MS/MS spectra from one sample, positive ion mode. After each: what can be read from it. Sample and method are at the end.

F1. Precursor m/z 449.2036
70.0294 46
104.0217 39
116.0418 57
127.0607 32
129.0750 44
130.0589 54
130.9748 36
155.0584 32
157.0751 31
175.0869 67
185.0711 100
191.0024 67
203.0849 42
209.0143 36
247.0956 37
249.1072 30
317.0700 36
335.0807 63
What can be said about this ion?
Unassigned. RT = 107 s

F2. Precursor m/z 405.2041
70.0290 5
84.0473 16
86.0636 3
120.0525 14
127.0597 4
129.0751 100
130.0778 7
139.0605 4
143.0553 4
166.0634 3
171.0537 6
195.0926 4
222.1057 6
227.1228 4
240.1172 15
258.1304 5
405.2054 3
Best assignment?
Reads as magnesium adduct ion (MgC14H34N2O8Na+). RT = 127 s

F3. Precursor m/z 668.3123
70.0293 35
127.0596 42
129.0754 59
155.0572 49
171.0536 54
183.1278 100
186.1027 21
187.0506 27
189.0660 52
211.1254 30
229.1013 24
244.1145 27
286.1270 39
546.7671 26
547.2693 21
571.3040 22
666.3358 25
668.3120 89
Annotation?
Fragments with one fitting formula: 70.0293 C3H4NO+. RT = 137 s

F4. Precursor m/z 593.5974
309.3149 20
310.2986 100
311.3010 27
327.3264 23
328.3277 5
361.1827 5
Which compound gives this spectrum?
Candidate ion formulas, none certain: C38H77N2O2+ (57% of fragment height). RT = 404 s

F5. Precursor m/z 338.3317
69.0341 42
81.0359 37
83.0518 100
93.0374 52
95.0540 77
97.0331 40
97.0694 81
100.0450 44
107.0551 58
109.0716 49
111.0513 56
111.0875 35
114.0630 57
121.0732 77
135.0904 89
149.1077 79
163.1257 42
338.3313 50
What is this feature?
Not annotated. RT = 405 s

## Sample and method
Sample origin: Staphylococcus sp.
Instrument: impact HD
Sample: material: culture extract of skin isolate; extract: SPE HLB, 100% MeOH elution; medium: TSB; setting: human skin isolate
Study: Human Skin Microbiome Isolates
